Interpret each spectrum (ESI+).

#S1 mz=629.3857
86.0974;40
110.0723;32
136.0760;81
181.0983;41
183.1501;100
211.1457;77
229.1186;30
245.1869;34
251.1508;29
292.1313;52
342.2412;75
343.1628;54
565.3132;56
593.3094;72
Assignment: Small ions: 86.0974 C5H12N+. Often a marker: 86.0974 (leucine or isoleucine immonium); isomers are possible. Retention 4.4 min.

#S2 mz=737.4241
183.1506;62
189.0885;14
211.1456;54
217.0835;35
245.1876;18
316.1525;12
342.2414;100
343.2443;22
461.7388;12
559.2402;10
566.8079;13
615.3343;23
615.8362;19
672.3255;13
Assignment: No confident match or formula. Retention 4.5 min.

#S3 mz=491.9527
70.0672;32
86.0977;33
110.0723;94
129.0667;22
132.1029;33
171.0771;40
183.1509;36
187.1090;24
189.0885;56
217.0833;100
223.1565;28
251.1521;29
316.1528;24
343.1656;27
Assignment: Small ions: 86.0977 C5H12N+. Often a marker: 86.0977 (leucine or isoleucine immonium); isomers are possible. Retention 4.5 min.

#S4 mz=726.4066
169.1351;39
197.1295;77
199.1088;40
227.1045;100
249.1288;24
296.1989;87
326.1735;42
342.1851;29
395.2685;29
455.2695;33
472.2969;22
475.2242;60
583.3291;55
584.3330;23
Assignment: No annotation. Retention 4.5 min.

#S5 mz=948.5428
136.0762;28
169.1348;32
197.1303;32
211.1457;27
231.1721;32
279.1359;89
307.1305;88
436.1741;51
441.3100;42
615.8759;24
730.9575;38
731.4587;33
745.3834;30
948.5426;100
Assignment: No confident match or formula. Retention 4.5 min.

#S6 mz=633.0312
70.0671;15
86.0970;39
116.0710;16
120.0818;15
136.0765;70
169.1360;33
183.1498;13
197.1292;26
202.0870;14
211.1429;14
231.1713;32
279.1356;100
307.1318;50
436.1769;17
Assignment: Small ions: 116.0710 C5H10NO2+, 86.0970 C5H12N+. Often a marker: 86.0970 (leucine or isoleucine immonium); isomers are possible. Retention 4.5 min.

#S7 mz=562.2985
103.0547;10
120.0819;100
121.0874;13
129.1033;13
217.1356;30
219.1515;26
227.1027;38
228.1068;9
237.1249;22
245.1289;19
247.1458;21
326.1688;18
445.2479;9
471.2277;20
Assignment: Small ions: 103.0547 C8H7+. Retention 4.6 min.

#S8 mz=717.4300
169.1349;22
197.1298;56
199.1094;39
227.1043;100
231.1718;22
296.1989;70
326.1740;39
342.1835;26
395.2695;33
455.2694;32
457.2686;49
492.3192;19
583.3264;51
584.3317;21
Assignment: Unassigned. Retention 4.6 min.

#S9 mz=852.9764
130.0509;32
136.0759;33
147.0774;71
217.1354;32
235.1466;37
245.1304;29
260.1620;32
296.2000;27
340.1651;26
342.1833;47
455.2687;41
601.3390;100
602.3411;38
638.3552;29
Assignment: Small ions: 130.0509 C5H8NO3+. Retention 4.6 min.

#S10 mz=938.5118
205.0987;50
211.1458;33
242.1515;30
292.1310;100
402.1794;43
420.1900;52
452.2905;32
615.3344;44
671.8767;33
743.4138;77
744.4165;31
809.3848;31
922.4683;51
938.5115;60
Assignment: Unassigned. Retention 4.6 min.

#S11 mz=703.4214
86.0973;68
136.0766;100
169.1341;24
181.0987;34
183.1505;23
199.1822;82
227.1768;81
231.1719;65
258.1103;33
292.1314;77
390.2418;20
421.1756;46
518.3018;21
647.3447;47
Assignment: Small ions: 86.0973 C5H12N+. Often a marker: 86.0973 (leucine or isoleucine immonium); isomers are possible. Retention 4.6 min.

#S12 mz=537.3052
70.0661;12 <C4H8N+>
86.0979;38 <C5H12N+>
136.0765;100 <C8H10NO+>
137.0790;10
169.1349;20 <C9H17N2O+>
181.0994;23 <C9H13N2O2+>
199.1817;39 <C11H23N2O+>
227.1767;26 <C12H23N2O2+>
241.0839;8
249.1620;9 <C14H21N2O2+>
258.1098;8 <C10H16N3O5+>
292.1314;23 <C14H18N3O4+>
457.7385;9
514.2778;13
Assignment: Tentative composition C25H41N6O7+. This spectrum alone may not be enough to confirm it. Confidence 0.62. Retention 4.7 min.
Ranked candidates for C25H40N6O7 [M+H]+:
  CCC(C)C(NC(=O)C1CCCN1C(=O)CNC(=O)C1CCCN1)C(=O)NCC(=O)N1CCCC1C(=O)O 0.16
  CC(C)CC(NC(=O)C1CCCN1C(=O)CNC(=O)C1CCCN1)C(=O)NCC(=O)N1CCCC1C(=O)O (in silico) 0.04
  other 0.80

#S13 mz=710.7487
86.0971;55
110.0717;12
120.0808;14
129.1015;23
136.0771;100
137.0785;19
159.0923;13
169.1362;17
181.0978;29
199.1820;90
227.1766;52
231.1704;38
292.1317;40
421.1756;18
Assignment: Small ions: 136.0771 C8H10NO+, 86.0971 C5H12N+. Often a marker: 136.0771 (tyrosine immonium), 86.0971 (leucine or isoleucine immonium); isomers are possible. Retention 4.7 min.

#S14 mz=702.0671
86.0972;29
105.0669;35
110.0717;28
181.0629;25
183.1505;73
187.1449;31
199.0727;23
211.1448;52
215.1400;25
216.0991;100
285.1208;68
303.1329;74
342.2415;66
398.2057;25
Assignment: Small ions: 86.0972 C5H12N+. Often a marker: 86.0972 (leucine or isoleucine immonium); isomers are possible. Retention 4.7 min.

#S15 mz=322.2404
136.0751;5 <C8H10NO+>
137.0810;3
179.1315;5
262.2181;7 <C17H28NO+ loss of C2H4O2>
263.2198;3
290.2124;46 <C18H28NO2+ loss of CH4O>
291.2172;7
322.2394;100 <C19H32NO3+ precursor>
Assignment: Tentatively methyl 12-(5-hydroxy-6-methyl-2-pyridinyl)dodecanoate, COC(=O)CCCCCCCCCCCc1ccc(O)c(C)n1 or a related isomer (C19H31NO3, [M+H]+). Confidence 0.50. Retention 4.8 min.
Ranked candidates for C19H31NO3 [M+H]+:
  methyl 12-(5-hydroxy-6-methyl-2-pyridinyl)dodecanoate, COC(=O)CCCCCCCCCCCc1ccc(O)c(C)n1 0.27
  other 0.73

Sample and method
Sample origin: Mus musculus
Acquired on: impact
Sample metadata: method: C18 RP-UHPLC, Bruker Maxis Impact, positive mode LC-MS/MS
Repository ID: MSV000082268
